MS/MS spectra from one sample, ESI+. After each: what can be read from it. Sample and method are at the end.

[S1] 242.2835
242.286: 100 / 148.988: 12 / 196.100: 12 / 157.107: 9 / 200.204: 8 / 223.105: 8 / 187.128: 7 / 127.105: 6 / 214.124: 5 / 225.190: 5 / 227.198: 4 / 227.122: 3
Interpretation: Ion formula probably C16H36N+. Eluted at 727 s.

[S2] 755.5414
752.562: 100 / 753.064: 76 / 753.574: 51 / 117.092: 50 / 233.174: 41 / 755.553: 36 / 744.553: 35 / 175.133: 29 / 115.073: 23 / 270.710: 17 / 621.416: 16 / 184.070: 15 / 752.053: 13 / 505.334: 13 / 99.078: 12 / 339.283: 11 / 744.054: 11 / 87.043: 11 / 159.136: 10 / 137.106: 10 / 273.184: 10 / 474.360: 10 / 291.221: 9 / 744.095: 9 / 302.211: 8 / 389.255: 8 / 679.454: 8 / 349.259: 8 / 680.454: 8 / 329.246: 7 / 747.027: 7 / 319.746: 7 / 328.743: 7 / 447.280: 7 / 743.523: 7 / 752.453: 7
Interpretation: Low-mass fragments fit 117.092 C6H13O2+, 87.043 C4H7O2+. No confident formula. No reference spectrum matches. Eluted at 707 s.

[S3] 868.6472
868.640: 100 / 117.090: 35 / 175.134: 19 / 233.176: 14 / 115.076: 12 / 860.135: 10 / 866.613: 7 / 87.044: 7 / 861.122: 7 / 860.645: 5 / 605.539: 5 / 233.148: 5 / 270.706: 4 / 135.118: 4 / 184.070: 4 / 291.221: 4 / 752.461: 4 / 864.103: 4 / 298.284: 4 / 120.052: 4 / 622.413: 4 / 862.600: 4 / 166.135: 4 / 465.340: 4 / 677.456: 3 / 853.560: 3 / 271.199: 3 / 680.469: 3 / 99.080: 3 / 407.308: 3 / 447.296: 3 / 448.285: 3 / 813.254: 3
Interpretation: Low-mass fragments fit 135.118 C10H15+, 87.044 C4H7O2+. No confident formula. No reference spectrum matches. Eluted at 798 s.

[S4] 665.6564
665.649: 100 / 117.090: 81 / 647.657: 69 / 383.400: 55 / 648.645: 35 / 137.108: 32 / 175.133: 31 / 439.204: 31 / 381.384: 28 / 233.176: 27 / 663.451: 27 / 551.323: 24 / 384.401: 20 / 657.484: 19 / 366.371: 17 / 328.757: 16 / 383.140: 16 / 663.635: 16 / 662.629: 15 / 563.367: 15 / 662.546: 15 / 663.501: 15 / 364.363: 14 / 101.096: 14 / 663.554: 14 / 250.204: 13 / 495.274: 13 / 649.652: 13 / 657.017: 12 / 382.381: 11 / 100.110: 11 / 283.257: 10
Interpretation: Low-mass fragments fit 137.108 C8H13N2+, 100.110 C6H14N+. No confident formula. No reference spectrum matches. Eluted at 816 s.

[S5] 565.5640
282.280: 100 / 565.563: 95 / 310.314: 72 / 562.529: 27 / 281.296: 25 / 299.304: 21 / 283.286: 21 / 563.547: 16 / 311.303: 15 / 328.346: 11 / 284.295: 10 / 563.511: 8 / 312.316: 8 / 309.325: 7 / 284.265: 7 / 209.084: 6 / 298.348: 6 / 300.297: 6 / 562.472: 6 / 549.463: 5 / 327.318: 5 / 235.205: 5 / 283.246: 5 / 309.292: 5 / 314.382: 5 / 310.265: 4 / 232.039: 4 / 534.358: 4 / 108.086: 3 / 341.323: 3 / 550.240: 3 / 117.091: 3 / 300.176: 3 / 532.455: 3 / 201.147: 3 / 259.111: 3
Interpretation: Tentatively N-[2-(hexadecanoylamino)ethyl]octadecanamide, CCCCCCCCCCCCCCCCCC(=O)NCCNC(=O)CCCCCCCCCCCCCCC or a related isomer (C36H72N2O2, [M+H]+). This scan alone may not settle the call. Eluted at 790 s.
Ranked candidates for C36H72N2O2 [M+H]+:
  69% N-[2-(hexadecanoylamino)ethyl]octadecanamide, CCCCCCCCCCCCCCCCCC(=O)NCCNC(=O)CCCCCCCCCCCCCCC
  31% none of these

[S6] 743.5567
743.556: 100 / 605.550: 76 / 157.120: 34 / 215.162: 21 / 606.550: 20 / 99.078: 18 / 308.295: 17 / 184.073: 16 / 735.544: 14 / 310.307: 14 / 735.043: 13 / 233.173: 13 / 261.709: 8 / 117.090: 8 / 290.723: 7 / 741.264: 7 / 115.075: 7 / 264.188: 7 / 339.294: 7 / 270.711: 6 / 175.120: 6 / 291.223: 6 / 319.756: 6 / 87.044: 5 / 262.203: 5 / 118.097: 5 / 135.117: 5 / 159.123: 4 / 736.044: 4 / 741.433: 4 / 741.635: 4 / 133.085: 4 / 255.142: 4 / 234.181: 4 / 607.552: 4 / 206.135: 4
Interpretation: Low-mass fragments fit 135.117 C10H15+, 118.097 C4H12N3O+, 87.044 C4H7O2+. No confident formula. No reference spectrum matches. Eluted at 764 s.

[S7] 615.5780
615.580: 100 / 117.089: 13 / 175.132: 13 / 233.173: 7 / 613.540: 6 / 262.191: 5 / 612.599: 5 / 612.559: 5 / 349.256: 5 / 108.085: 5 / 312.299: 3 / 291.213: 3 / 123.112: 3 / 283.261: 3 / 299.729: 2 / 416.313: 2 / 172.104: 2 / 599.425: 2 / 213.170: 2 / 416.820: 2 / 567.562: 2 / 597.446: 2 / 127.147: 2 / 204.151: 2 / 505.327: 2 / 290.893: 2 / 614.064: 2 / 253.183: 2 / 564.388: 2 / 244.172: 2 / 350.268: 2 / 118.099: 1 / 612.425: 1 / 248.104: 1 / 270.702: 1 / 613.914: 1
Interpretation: Composition C38H76N2NaO2+; not identified further. Another ion of the same compound would help confirm this. Eluted at 797 s.

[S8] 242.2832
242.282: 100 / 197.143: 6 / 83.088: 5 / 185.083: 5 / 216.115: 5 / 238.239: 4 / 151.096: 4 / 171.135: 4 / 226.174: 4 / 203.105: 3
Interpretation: Ion formula probably C16H36N+. Eluted at 778 s.

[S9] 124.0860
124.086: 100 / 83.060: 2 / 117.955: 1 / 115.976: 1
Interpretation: Ion formula probably C6H10N3+. Eluted at 758 s.

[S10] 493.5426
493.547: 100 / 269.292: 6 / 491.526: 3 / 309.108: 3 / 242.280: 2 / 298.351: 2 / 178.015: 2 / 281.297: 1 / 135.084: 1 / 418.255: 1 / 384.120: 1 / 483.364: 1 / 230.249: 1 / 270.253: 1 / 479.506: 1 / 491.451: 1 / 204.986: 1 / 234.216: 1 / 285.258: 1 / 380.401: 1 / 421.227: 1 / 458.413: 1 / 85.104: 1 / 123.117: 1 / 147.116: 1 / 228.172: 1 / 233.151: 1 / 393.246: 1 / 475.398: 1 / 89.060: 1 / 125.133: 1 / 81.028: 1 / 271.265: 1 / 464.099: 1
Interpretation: Low-mass fragments fit 125.133 C9H17+, 123.117 C9H15+, 89.060 C4H9O2+. No confident formula. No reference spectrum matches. Eluted at 756 s.

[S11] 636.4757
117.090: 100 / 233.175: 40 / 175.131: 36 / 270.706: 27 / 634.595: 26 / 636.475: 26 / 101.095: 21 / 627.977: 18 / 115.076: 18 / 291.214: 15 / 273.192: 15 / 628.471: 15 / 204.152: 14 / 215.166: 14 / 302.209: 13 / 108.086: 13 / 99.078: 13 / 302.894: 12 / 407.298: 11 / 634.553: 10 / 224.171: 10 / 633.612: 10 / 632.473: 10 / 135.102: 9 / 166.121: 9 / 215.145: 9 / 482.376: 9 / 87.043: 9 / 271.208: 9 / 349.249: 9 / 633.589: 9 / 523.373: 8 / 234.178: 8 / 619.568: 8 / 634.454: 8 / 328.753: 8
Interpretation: Low-mass fragments fit 135.102 C6H15O3+, 87.043 C4H7O2+. No confident formula. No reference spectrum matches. Eluted at 821 s.

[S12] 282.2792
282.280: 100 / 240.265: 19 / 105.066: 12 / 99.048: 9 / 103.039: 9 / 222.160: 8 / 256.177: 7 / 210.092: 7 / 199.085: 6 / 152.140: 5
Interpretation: Ion formula probably C18H36NO+. Eluted at 781 s.

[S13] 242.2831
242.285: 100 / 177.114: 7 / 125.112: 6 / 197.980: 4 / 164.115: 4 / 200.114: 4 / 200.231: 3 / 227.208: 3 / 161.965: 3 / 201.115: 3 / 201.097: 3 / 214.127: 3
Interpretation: Ion formula probably C16H36N+. Eluted at 812 s.

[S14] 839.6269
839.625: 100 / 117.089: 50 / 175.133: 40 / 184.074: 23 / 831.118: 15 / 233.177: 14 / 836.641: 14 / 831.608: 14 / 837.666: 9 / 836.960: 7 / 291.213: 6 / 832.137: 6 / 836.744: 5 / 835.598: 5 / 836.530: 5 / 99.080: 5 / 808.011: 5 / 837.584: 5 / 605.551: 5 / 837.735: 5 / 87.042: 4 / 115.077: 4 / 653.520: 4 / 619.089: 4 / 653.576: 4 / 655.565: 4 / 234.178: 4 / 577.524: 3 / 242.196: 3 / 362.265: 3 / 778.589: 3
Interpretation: Ion formula probably C47H88N2O8P+. Eluted at 744 s.

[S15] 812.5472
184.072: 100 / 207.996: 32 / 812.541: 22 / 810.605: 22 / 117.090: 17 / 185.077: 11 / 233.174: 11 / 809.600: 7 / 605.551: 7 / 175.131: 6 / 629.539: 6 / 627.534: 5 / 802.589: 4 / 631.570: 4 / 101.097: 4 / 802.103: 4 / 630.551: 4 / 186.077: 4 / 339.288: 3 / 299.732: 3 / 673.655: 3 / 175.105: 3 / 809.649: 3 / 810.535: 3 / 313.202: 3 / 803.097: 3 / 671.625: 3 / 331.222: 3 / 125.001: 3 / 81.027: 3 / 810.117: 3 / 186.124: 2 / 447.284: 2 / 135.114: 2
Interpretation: Tentatively the lipid PC 36:5;O2 (C44H78NO10P, [M+H]+). Eluted at 750 s.

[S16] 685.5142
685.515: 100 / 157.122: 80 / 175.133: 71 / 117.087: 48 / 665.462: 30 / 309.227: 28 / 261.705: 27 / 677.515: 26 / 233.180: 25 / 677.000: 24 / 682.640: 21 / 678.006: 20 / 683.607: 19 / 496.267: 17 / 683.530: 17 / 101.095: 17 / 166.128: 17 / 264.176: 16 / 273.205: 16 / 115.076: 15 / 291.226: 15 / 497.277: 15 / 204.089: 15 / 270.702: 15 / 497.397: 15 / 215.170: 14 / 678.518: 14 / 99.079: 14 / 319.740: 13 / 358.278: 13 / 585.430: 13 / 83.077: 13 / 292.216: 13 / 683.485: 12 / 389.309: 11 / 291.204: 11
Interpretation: Ion formula probably C39H74O7P+. Another ion of the same compound would help confirm this. Eluted at 732 s.

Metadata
Sample origin: Homo sapiens
Instrument: maXis
Run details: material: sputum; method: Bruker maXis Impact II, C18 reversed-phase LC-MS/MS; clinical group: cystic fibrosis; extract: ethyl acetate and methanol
Study: Longitudinal CF Sputum Samples
